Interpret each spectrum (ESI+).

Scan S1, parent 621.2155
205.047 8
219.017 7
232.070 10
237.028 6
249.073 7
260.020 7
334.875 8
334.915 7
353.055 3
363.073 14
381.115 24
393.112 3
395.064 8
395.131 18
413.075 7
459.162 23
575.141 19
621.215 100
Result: Ion C28H38NaO14+, likely [M+Na]+ of C28H38O14; structure open. Likely class: Lignan glycosides. A better scan would help confirm this. RT = 4.3 min.
Ranked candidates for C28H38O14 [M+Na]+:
- COc1cc(C(O)C(COC2OC(CO)C(O)C(O)C2O)Oc2c(OC)cc(CC=CO)cc2OC)cc(OC)c1O: 0.30
- COc1cc(C(O)C(COC2C(O)OC(CO)C(O)C2O)Oc2c(OC)cc(C=CCO)cc2OC)cc(OC)c1O: 0.06
- something else: 0.64

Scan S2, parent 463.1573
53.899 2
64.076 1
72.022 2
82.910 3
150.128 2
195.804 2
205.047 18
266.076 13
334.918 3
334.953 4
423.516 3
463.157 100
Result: Tentatively COc1cc(C(O)C(CO)Oc2c(OC)cc(C(O)C(O)CO)cc2OC)ccc1O (C21H28O10, [M+Na]+). A better scan would help confirm this. RT = 3.6 min.
Ranked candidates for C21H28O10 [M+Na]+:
- COc1cc(C(O)C(CO)Oc2c(OC)cc(C(O)C(O)CO)cc2OC)ccc1O: 0.55
- something else: 0.45

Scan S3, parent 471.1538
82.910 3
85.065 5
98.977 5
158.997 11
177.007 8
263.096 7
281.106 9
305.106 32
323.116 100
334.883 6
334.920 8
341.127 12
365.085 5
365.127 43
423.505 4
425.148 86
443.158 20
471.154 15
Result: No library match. Ranked ion formulas (unconfirmed): C19H27N4O8S+, score 0.10. Losses from the precursor: CO to 443.158, CH2O2 to 425.148. RT = 3.9 min

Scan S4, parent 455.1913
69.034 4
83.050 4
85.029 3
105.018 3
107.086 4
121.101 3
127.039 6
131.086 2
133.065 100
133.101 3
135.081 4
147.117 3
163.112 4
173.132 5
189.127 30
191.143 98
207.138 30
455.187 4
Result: Fragment formulas: 207.138 C13H19O2+, 191.143 C13H19O+, 133.065 C9H9O+. Ion formula probably C22H31O10+. RT = 5.0 min

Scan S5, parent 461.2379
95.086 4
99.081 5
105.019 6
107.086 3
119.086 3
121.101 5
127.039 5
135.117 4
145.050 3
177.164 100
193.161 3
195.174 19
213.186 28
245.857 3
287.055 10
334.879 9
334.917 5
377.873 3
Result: Fragments: 213.186 C13H25O2+, 195.174 C13H23O+, 177.164 C13H21+, 105.019 C3H5O4+. Ion C22H37O10+, likely [M+H]+ of C22H36O10; structure open. RT = 5.0 min

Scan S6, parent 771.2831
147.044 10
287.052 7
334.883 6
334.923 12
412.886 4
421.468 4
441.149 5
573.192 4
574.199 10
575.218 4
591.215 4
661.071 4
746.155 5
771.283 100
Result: Composition C37H48NaO16+; not identified further. A better scan would help confirm this. RT = 4.9 min

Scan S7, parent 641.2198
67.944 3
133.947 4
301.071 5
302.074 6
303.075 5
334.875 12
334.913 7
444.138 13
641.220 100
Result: Composition C31H38NaO13+; not identified further. A better scan would help confirm this. RT = 4.4 min

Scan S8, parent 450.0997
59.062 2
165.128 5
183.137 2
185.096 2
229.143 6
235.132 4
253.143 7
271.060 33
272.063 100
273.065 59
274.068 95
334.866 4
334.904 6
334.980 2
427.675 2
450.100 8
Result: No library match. Ranked ion formulas (unconfirmed): C16H24N3O8S2+, score 0.21. Losses from the precursor: C6H8O6 to 274.068. RT = 4.9 min

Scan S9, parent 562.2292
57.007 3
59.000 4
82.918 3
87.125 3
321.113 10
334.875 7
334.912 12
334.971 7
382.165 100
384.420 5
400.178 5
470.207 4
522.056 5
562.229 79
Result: Ion C28H36NO11+, likely [M+H]+ of C28H35NO11; structure open. A better scan would help confirm this. RT = 3.8 min

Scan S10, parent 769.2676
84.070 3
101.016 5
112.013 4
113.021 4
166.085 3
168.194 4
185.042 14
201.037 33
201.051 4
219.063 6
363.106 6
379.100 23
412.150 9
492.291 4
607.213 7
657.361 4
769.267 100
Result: [M+Na]+ of C37H46O16; a weak lead is COc1cc(C2OC(c3cc(OC)c(OC(CO)C(O)c4ccc(OC5OC(CO)C(O)C(O)C5O)c(OC)c4)c(OC)c3)C3COCC23)ccc1O or something close to it. A better scan would help confirm this. RT = 5.0 min

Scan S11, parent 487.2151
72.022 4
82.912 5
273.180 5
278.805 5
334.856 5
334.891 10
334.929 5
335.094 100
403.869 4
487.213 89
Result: Ion formula probably C21H36NaO11+. RT = 4.4 min

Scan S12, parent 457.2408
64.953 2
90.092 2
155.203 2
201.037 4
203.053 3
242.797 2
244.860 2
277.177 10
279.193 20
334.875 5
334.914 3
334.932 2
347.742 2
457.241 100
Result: Ion C21H38NaO9+, likely [M+Na]+ of C21H38O9; structure open. A better scan would help confirm this. RT = 4.4 min

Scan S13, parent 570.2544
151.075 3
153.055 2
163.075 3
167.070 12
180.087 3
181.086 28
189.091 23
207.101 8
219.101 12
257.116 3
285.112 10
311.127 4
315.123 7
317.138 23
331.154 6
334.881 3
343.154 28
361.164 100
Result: Main product ions: 361.164 C20H25O6+, 343.154 C20H23O5+. [M+NH4]+ of C27H36O12; a weak lead is COc1cc(C2Oc3c(OC)cc(CCCO)cc3C2COC2OC(CO)C(O)C(O)C2O)cc(OC)c1O or something close to it. Likely class: 2-arylbenzofuran flavonoids. RT = 4.4 min

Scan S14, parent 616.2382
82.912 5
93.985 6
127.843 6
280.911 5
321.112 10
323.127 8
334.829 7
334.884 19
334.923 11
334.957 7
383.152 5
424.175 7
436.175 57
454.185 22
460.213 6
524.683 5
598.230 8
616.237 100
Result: Ion formula probably C31H38NO12+. A better scan would help confirm this. RT = 3.7 min

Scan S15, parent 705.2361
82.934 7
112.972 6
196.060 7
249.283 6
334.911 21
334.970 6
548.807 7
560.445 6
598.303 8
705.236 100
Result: Ion formula probably C32H42NaO16+. A better scan would help confirm this. RT = 3.9 min

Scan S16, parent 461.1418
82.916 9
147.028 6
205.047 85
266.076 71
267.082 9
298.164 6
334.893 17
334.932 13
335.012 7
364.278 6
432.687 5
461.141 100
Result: Ion C21H26NaO10+, likely [M+Na]+ of C21H26O10; structure open. A better scan would help confirm this. RT = 4.1 min

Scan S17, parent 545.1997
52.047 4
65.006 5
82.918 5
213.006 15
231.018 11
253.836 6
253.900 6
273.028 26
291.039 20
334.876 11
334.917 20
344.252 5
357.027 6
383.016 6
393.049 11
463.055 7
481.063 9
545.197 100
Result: Ion formula probably C26H34NaO11+. A better scan would help confirm this. RT = 4.7 min

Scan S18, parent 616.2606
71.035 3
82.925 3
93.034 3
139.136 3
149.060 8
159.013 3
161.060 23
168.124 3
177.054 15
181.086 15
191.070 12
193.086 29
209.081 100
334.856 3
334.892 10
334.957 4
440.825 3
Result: Peaks explained: 209.081 C11H13O4+, 193.086 C11H13O3+, 161.060 C10H9O2+. [M+NH4]+ of C28H38O14; a weak lead is COc1cc(C=CCO)cc(OC)c1OC(CO)C(O)c1cc(OC)c(OC2OC(CO)C(O)C(O)C2O)c(OC)c1 or something close to it. Likely class: Lignan glycosides. RT = 4.3 min.
Ranked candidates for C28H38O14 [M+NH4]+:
- COc1cc(C=CCO)cc(OC)c1OC(CO)C(O)c1cc(OC)c(OC2OC(CO)C(O)C(O)C2O)c(OC)c1: 0.11
- COc1cc(C(O)C(COC2OC(CO)C(O)C(O)C2O)Oc2c(OC)cc(C=CCO)cc2OC)cc(OC)c1O: 0.09
- COc1cc(C(O)C(CO)Oc2c(OC)cc(C=CCOC3OC(CO)C(O)C(O)C3O)cc2OC)cc(OC)c1O: 0.04
- COc1cc(C(O)C(COC2C(O)OC(CO)C(O)C2O)Oc2c(OC)cc(C=CCO)cc2OC)cc(OC)c1O: 0.03
- something else: 0.73

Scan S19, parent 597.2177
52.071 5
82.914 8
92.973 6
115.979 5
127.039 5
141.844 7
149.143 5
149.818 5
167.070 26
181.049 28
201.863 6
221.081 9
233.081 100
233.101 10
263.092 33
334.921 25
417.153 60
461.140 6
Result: Fragment formulas: 417.153 C22H25O8+, 263.092 C14H15O5+, 233.081 C13H13O4+. [M+H]+ of C28H36O14; a weak lead is COc1cc(C(=O)C2COC(c3cc(OC)c(OC4OC(CO)C(O)C(O)C4O)c(OC)c3)C2CO)cc(OC)c1O or something close to it. Likely class: Lignan glycosides. RT = 4.6 min

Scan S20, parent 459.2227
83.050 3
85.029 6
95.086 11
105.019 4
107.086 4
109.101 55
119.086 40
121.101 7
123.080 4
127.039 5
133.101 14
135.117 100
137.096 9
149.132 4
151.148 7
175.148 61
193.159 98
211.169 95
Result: [M+H]+ of C22H34O10; a weak lead is CC1=CC(=O)CC(C)(C)C1CCC(C)OC1OC(COC(=O)CC(=O)O)C(O)C(O)C1O or something close to it. Likely class: Fatty Acyls. RT = 5.1 min.
Ranked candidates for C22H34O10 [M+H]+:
- CC1=CC(=O)CC(C)(C)C1CCC(C)OC1OC(COC(=O)CC(=O)O)C(O)C(O)C1O: 0.70
- something else: 0.30

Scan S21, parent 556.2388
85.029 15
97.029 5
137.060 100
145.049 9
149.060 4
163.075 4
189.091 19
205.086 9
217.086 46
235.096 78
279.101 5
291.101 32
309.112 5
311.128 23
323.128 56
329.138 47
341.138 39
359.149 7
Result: Assigned ions: 329.138 C19H21O5+, 235.096 C13H15O4+, 137.060 C8H9O2+. [M+NH4]+ of C26H34O12; a weak lead is COc1cc(C2OCC(C(O)c3ccc(OC4OC(CO)C(O)C(O)C4O)c(OC)c3)C2CO)ccc1O or something close to it. Likely class: Lignan glycosides. RT = 4.1 min

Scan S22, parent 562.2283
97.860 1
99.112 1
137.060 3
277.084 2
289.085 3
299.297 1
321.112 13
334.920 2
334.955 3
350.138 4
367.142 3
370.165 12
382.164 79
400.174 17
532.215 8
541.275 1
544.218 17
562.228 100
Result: Ion C28H36NO11+, likely [M+H]+ of C28H35NO11; structure open. RT = 3.5 min

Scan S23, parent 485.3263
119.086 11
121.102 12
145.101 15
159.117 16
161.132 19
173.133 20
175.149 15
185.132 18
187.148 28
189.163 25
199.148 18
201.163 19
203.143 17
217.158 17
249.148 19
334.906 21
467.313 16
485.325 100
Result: Main product ions: 189.163 C14H21+, 187.148 C14H19+. Ion C30H45O5+, likely [M+H]+ of C30H44O5; structure open. RT = 4.9 min

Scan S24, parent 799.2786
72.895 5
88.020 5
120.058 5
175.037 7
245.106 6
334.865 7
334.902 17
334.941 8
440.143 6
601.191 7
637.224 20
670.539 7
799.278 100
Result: Composition C38H48NaO17+; not identified further. A better scan would help confirm this. RT = 4.9 min

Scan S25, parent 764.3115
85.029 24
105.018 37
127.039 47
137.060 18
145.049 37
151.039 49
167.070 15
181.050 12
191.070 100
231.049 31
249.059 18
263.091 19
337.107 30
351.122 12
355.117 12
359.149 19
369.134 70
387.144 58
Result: [M+NH4]+ of C37H46O16; a weak lead is COc1cc(C2OC(c3cc(OC)c(OC(CO)C(O)c4ccc(OC5OC(CO)C(O)C(O)C5O)c(OC)c4)c(OC)c3)C3COCC23)ccc1O or something close to it. Likely class: Lignan glycosides. A better scan would help confirm this. RT = 5.0 min

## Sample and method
Organism: Salvia nemorosa
MS platform: Orbitrap Fusion
Sample: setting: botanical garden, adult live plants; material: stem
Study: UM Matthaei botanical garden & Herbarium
Tags: Plant peptides
MassIVE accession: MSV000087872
